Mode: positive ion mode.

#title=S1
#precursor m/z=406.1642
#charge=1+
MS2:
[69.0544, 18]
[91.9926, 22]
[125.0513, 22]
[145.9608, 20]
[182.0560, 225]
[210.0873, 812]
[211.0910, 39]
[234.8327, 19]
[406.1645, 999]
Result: Best ion formula, uncertain: C19H25ClN5O3+. Eluted at 3.6 min.
Annotated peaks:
- 406.1645 C19H25ClN5O3+ (precursor)
- 210.0873 C9H12N3O3+
- 182.0560 C7H8N3O3+

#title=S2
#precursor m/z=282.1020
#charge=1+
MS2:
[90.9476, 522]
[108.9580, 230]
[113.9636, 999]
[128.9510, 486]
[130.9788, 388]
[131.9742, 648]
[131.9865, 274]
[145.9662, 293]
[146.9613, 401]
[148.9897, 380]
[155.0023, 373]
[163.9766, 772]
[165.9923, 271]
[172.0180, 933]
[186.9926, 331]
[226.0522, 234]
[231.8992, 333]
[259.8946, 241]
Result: Likely iron adduct ion: FeC12H22N2O2+. Eluted at 3.5 min.

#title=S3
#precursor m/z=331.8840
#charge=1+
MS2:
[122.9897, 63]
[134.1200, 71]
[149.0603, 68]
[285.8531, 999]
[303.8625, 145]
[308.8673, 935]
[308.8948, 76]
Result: Reads as inorganic or metal-containing ion. Eluted at 3.5 min.

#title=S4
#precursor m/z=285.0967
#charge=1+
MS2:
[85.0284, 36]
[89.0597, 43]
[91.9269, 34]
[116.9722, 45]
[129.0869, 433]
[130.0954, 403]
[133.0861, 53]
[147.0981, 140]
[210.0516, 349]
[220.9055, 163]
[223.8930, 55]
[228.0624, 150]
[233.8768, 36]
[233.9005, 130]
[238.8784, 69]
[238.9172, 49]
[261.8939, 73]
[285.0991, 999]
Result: No formula scored well. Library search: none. Eluted at 3.7 min.

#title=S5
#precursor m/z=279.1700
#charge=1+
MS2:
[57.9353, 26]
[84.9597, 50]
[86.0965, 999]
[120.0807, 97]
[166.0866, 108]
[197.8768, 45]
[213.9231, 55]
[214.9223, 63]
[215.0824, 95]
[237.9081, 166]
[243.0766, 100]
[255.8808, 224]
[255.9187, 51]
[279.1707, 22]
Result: Ion C15H23N2O3+, likely [M+H]+ of C15H22N2O3; structure open. Eluted at 3.5 min.
Ranked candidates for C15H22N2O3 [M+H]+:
- H-Leu-Phe-OH, CC(C)CC(N)C(=O)NC(Cc1ccccc1)C(=O)O (15%)
- tolycaine, CCN(CC)CC(=O)Nc1c(C)cccc1C(=O)OC (5%)
- H-Ile-Phe, CCC(C)C(N)C(=O)NC(Cc1ccccc1)C(=O)O (4%)
- other (76%)
Annotated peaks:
- 279.1707 C15H23N2O3+ (precursor)
- 166.0866 C9H12NO2+
- 120.0807 C8H10N+
- 86.0965 C5H12N+

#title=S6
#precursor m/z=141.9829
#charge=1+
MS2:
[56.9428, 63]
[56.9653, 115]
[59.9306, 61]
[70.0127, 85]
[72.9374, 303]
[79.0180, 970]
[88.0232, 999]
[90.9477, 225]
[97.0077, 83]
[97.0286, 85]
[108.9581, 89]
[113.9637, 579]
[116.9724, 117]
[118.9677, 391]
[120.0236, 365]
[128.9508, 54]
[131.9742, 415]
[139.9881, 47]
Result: No formula scored well. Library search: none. Eluted at 3.5 min.

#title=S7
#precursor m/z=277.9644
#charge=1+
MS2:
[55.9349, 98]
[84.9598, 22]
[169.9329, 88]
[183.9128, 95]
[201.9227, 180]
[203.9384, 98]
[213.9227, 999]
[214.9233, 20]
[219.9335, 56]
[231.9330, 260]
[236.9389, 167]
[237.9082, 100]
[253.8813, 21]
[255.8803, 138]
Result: Reads as inorganic or metal-containing ion. Eluted at 3.6 min.

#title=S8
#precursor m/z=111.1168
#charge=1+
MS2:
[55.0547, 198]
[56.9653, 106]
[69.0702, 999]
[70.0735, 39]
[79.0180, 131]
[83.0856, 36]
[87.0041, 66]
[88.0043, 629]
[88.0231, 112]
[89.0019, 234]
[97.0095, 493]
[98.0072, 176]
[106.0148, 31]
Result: Composition C8H15+; not identified further. A better scan would help confirm this. Much of the strong signal is not assigned to this ion. Eluted at 3.5 min.

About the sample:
Sample origin: Homo sapiens
Instrument: Q Exactive
Method: Luna 1.6 um C18 PS
Extract: 80% ethanol
Material: serum (NIST SRM 1950)
Dose: dilution factor 5
Study: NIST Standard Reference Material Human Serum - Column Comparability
Keywords: GNPS, NIST, Serum, Chromatography
Accession: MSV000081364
